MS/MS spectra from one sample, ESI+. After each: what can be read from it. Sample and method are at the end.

{"spectrum": "S1", "precursor": 356.1551, "charge_state": "1+", "peakList": [[81.035, 104, "C5H5O+"], [85.029, 695, "C4H5O2+"], [87.009, 235], [87.045, 47, "C4H7O2+"], [90.978, 78], [97.030, 217], [99.045, 180, "C5H7O2+"], [101.061, 109, "C5H9O2+"], [105.019, 809, "C3H5O4+"], [109.030, 245], [127.039, 1000, "C6H7O3+"], [145.051, 256], [164.073, 210], [182.084, 246], [220.937, 64], [231.054, 380], [274.714, 53], [303.107, 347, "C13H19O8+ loss of 2 H2O + NH3"], [304.113, 61]]}
Interpretation: Ion C13H26NO10+, likely [M+NH4]+ of C13H22O10; structure open. This ion alone may not settle the call. Estimated probability 0.75. It comes off at 0.8 min.

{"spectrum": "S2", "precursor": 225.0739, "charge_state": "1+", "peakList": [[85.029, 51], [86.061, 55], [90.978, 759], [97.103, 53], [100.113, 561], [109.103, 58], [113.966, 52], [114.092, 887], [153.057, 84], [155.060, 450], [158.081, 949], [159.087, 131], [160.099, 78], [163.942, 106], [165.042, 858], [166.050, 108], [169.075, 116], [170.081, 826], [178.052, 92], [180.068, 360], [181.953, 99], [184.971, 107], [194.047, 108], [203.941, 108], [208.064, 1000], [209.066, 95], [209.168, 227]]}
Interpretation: Unassigned. It comes off at 1.1 min.

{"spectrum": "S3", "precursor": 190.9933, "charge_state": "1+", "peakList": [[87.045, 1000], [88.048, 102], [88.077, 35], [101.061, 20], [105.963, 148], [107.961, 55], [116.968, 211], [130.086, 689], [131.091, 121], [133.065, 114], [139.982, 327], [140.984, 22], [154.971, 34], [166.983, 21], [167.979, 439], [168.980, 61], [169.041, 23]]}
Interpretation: Unassigned. It comes off at 1.1 min.

{"spectrum": "S4", "precursor": 190.1073, "charge_state": "1+", "peakList": [[86.062, 31], [87.045, 1000, "C4H7O2+"], [88.048, 71], [88.077, 45], [101.061, 30], [105.963, 79], [116.966, 119], [124.047, 126], [130.086, 718, "C6H12NO2+ loss of C2H4O2"], [131.090, 57], [133.052, 83], [133.066, 33], [139.984, 176], [146.043, 46], [149.954, 23], [155.046, 54], [167.965, 39], [167.977, 279], [190.107, 124, "C8H16NO4+ (precursor)"]]}
Interpretation: Tentative composition C8H16NO4+. A better scan would help confirm this. Estimated probability 0.90. It comes off at 2.4 min.

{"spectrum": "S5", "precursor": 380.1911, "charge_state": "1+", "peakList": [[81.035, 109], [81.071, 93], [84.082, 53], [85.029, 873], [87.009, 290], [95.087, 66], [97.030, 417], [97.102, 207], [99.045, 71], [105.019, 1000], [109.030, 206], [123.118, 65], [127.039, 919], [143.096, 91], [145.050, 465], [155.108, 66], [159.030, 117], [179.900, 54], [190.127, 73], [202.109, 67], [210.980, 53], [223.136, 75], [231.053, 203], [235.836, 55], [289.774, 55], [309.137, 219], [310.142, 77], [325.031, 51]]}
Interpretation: Low-mass fragments fit 127.039 C6H7O3+, 123.118 C9H15+, 105.019 C3H5O4+, 99.045 C5H7O2+, 85.029 C4H5O2+. It comes off at 3.0 min.

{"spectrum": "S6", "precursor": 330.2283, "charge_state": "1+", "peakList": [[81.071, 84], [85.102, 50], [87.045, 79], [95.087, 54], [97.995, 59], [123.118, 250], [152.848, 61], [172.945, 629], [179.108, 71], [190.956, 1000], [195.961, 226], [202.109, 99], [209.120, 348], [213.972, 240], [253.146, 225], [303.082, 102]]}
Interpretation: Tentative composition C17H32NO5+. A better scan would help confirm this. Some main peaks are unassigned, so the spectrum may be mixed. It comes off at 3.4 min.

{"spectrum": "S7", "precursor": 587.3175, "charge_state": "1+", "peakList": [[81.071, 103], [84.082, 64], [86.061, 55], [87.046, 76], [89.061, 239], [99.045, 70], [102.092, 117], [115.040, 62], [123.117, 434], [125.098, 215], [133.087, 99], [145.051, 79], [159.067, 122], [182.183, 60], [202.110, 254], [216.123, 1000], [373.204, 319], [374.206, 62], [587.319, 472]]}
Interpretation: Low-mass fragments fit 159.067 C8H7N4+, 145.051 C7H5N4+, 123.117 C9H15+, 102.092 C5H12NO+. It comes off at 3.6 min.

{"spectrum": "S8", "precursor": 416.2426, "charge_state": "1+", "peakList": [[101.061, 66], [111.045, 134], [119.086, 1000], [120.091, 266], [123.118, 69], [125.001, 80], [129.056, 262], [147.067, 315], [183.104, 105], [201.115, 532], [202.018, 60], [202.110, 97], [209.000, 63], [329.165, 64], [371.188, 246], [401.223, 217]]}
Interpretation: Low-mass fragments fit 147.067 C7H7N4+, 119.086 C9H11+. It comes off at 4.7 min.

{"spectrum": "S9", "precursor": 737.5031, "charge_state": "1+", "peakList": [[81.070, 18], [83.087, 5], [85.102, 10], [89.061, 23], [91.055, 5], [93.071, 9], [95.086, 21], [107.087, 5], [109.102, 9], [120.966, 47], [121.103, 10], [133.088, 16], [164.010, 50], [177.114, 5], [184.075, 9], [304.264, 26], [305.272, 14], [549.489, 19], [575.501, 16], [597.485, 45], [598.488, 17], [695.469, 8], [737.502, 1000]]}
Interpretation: The ion is C36H74NaO13+. This ion alone may not settle the call. It comes off at 5.5 min.

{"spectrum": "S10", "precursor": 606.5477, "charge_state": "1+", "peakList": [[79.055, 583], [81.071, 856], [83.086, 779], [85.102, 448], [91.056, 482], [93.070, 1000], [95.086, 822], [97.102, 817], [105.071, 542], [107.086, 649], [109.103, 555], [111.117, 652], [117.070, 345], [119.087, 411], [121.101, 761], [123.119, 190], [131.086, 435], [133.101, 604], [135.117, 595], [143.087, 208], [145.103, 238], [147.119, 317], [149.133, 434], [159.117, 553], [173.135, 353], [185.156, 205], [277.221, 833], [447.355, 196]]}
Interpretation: Low-mass fragments fit 159.117 C12H15+, 149.133 C11H17+, 135.117 C10H15+, 133.101 C10H13+, 131.086 C10H11+, 121.101 C9H13+, 117.070 C9H9+, 111.117 C8H15+, 107.086 C8H11+, 97.102 C7H13+, 95.086 C7H11+, 93.070 C7H9+, 85.102 C6H13+, 83.086 C6H11+, 81.071 C6H9+, 79.055 C6H7+. It comes off at 6.3 min.

{"spectrum": "S11", "precursor": 539.3730, "charge_state": "1+", "peakList": [[81.071, 219], [83.039, 44], [83.087, 66], [89.061, 136], [93.071, 90, "C7H9+"], [95.087, 206], [97.066, 89, "C6H9O+"], [109.102, 81, "C8H13+"], [121.102, 82, "C9H13+"], [123.118, 87], [133.087, 93], [138.093, 84], [277.221, 58], [299.165, 1000, "C19H23O3+"], [300.173, 116, "C19H24O3+•"], [313.180, 895, "C20H25O3+"], [314.188, 251, "C20H26O3+•"], [437.859, 59], [522.541, 71]]}
Interpretation: Tentative composition C34H51O5+. Estimated probability 0.79. It comes off at 6.4 min.

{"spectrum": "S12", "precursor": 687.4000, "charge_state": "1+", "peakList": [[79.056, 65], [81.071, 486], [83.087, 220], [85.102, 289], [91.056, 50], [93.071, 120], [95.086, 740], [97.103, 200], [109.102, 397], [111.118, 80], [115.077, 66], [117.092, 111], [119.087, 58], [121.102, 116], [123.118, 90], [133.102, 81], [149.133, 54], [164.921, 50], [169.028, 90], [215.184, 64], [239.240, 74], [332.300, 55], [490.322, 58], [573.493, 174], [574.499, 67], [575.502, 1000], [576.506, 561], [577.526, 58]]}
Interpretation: Low-mass fragments fit 149.133 C11H17+, 119.087 C9H11+, 109.102 C8H13+, 95.086 C7H11+. It comes off at 6.5 min.

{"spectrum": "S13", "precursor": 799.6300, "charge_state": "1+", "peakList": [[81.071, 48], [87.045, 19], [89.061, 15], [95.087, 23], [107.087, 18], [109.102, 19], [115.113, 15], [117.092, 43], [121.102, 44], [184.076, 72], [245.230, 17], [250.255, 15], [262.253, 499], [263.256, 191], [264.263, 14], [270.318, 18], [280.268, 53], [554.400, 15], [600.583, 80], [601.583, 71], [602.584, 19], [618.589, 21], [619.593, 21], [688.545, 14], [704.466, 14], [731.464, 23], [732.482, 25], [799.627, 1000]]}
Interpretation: Tentative composition C46H87O10+. This ion alone may not settle the call. It comes off at 6.6 min.

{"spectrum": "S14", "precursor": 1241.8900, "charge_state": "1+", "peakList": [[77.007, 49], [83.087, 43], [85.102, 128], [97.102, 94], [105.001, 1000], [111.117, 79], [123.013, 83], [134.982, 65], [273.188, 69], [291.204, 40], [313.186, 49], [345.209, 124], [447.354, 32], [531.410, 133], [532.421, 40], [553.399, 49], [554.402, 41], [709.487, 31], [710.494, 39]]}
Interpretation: Low-mass fragments fit 111.117 C8H15+, 97.102 C7H13+, 85.102 C6H13+. It comes off at 6.7 min.

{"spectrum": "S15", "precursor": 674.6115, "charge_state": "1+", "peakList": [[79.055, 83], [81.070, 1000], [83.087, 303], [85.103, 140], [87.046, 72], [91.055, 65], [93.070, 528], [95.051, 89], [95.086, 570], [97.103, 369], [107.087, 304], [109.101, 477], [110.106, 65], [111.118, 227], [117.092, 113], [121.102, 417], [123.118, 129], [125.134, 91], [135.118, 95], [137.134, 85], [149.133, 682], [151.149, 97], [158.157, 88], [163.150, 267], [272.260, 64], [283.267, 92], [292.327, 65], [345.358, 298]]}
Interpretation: Low-mass fragments fit 151.149 C11H19+, 149.133 C11H17+, 121.102 C9H13+, 109.101 C8H13+, 95.086 C7H11+, 93.070 C7H9+, 91.055 C7H7+, 81.070 C6H9+. It comes off at 7.0 min.

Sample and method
Organism: Zea mays
Acquired on: Q-Exactive
Method: Q-Exactive LC-MS/MS
Health: infected
Title: 3D-Maize I
Tags: Maize, Metabolomics, LC-MS/MS
